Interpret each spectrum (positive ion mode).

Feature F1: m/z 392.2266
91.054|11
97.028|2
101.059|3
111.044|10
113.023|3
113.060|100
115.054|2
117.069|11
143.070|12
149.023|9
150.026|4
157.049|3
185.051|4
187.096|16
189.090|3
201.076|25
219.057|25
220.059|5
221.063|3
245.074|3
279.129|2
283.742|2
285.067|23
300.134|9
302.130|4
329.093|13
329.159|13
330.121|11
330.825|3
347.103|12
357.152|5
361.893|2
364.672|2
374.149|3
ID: Best ion formula, uncertain: C18H34NO8+. Confidence 0.58. RT = 3.1 min.
Fragment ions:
- 329.159 = C16H25O7+ (loss of C2H9NO)
- 201.076 = C9H13O5+
- 187.096 = C9H15O4+
- 149.023 = C8H5O3+
- 143.070 = C7H11O3+
- 117.069 = C9H9+
- 113.060 = C6H9O2+
- 111.044 = C6H7O2+
- 91.054 = C7H7+

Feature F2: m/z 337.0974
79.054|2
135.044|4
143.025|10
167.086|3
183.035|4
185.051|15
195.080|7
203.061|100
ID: Formula candidates: C20H18O3P+, score 0.86. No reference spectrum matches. RT = 3.3 min

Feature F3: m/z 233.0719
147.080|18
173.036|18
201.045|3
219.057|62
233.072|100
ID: Probably not a sample metabolite as such: calcium adduct ion, CaC11H15NO2+. Confidence 0.71. RT = 3.3 min

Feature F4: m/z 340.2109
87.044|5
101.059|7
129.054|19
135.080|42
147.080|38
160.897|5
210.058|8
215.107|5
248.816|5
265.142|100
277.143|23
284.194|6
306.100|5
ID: Formula candidates: C18H30NO5+, score 0.82. Under C18H30NO5+: main product ions: 277.143 C16H21O4+, 265.142 C15H21O4+, 147.080 C10H11O+, 135.080 C9H11O+, 129.054 C6H9O3+, 101.059 C5H9O2+, 87.044 C4H7O2+. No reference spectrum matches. RT = 3.4 min

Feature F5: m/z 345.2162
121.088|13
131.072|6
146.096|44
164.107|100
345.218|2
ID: Best ion formula, uncertain: C20H29N2O3+. Confidence 0.61. RT = 2.4 min.
Fragment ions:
- 345.218 = C20H29N2O3+ (precursor)
- 164.107 = C10H14NO+
- 146.096 = C10H12N+
- 121.088 = C8H11N+•

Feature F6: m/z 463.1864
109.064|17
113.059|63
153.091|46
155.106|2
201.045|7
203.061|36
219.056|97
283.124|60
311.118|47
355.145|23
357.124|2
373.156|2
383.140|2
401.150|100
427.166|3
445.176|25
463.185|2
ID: Neutral losses: H2O to 445.176, C6H12O6 to 283.124. Formula candidates: C24H32O7P+, score 0.81. If right, neutral C24H31O7P, [M+H]+. Under C24H32O7P+: fragment formulas: 445.176 C24H30O6P+, 401.150 C22H26O5P+, 355.145 C21H24O3P+, 153.091 C9H13O2+, 113.059 C6H9O2+, 109.064 C7H9O+. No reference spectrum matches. RT = 3.2 min

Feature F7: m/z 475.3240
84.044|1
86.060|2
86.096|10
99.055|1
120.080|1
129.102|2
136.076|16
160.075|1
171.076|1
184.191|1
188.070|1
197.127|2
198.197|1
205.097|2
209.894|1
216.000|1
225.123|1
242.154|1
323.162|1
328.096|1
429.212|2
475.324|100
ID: Best ion formula, uncertain: C24H44N4NaO4+. Another ion of the same compound would help confirm this. Confidence 0.53. RT = 2.2 min.
Fragment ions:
- 475.324 = C24H44N4NaO4+ (precursor)
- 242.154 = C16H20NO+
- 225.123 = C11H17N2O3+
- 205.097 = C11H13N2O2+
- 197.127 = C10H17N2O2+
- 188.070 = C11H10NO2+
- 171.076 = C7H11N2O3+
- 160.075 = C10H10NO+
- 136.076 = C8H10NO+
- 129.102 = C6H13N2O+
- 120.080 = C8H10N+
- 99.055 = C4H7N2O+
- 86.096 = C5H12N+
- 86.060 = C4H8NO+
- 84.044 = C4H6NO+

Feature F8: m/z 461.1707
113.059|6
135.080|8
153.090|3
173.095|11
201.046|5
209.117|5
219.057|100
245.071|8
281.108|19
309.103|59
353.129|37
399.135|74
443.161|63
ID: Neutral losses: H2O to 443.161, C6H12O6 to 281.108. Formula candidates: C24H30O7P+, score 0.80; C25H30ClO6+, score 0.09. Under C24H30O7P+: fragment formulas: 443.161 C24H28O6P+, 399.135 C22H24O5P+, 353.129 C21H22O3P+, 209.117 C12H17O3+, 173.095 C12H13O+, 135.080 C9H11O+, 113.059 C6H9O2+. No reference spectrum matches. RT = 3.2 min

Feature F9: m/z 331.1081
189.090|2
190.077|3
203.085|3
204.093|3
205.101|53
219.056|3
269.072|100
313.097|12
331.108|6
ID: Best ion formula, uncertain: C17H16FN2O4+. A better scan would help confirm this. Confidence 0.68. RT = 3.2 min.
Fragment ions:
- 331.108 = C17H16FN2O4+ (precursor)
- 313.097 = C17H14FN2O3+ (loss of H2O)
- 269.072 = C15H10FN2O2+ (loss of C2H6O2)
- 205.101 = C16H13+

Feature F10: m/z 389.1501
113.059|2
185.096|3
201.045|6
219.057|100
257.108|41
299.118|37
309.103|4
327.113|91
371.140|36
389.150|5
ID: Best ion formula, uncertain: C21H26O5P+. Confidence 0.61. RT = 3.1 min.
Fragment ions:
- 389.150 = C21H26O5P+ (precursor)
- 371.140 = C21H24O4P+ (loss of H2O)
- 327.113 = C19H20O3P+ (loss of C2H6O2)

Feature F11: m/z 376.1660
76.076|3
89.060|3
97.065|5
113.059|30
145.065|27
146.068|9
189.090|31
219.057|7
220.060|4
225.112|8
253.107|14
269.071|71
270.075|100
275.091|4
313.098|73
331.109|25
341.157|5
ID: Neutral losses: C2H7N to 331.109. Low-mass fragments fit 97.065 C6H9O+. Formula candidates: C20H27NO4P+, score 0.22. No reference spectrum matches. RT = 3.0 min

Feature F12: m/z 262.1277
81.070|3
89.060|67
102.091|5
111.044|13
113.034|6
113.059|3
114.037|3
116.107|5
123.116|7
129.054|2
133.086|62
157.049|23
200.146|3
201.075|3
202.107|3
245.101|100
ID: Likely formula C11H16O6 ([M+NH4]+, ion C11H20NO6+). Confidence 0.88. RT = 2.0 min.
Fragment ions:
- 245.101 = C11H17O6+ (loss of NH3)
- 157.049 = C7H9O4+
- 133.086 = C6H13O3+
- 123.116 = C9H15+
- 111.044 = C6H7O2+
- 89.060 = C4H9O2+

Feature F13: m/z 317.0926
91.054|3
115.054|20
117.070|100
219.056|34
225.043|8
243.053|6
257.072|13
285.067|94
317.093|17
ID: Neutral losses: CH4O to 285.067, C2H4O2 to 257.072. Formula candidates: C17H18O4P+, score 0.62; C16H14FN2O4+, score 0.38. If right, neutral C17H17O4P, [M+H]+. Under C17H18O4P+: fragments: 285.067 C16H14O3P+, 117.070 C9H9+, 115.054 C9H7+. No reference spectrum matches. RT = 3.3 min

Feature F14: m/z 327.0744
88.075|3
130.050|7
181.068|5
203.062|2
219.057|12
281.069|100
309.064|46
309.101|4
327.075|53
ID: Neutral losses: H2O to 309.064, CH2O2 to 281.069. Formula candidates: C12H15N4O5S+, score 0.70; C14H16ClN2O5+, score 0.16. If right, neutral C12H14N4O5S, [M+H]+. Under C12H15N4O5S+: main product ions: 309.064 C12H13N4O4S+, 281.069 C11H13N4O3S+, 181.068 C10H13OS+, 130.050 C5H8NO3+. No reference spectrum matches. RT = 2.7 min

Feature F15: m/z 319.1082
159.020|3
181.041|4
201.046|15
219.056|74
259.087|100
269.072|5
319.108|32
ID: Neutral losses: C2H4O2 to 259.087. Formula candidates: C17H20O4P+, score 0.75; C18H20ClO3+, score 0.22. If right, neutral C17H19O4P, [M+H]+. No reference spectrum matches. RT = 3.0 min

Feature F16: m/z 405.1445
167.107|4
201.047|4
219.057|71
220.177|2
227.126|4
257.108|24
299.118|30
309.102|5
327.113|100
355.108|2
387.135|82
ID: Neutral losses: H2O to 387.135. Formula candidates: C21H26O6P+, score 0.65; C22H26ClO5+, score 0.12. If right, neutral C21H25O6P, [M+H]+. Under C21H26O6P+: fragments: 387.135 C21H24O5P+, 327.113 C19H20O3P+, 167.107 C10H15O2+. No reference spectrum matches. RT = 3.1 min

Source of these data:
Organism or sample type: Homo sapiens
MS platform: Q Exactive
Clinical group: no disease reported
Method: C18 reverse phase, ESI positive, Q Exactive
Extract: methanol-water (1:1)
Material: tooth powder
Dataset: phase2 1000 teeth
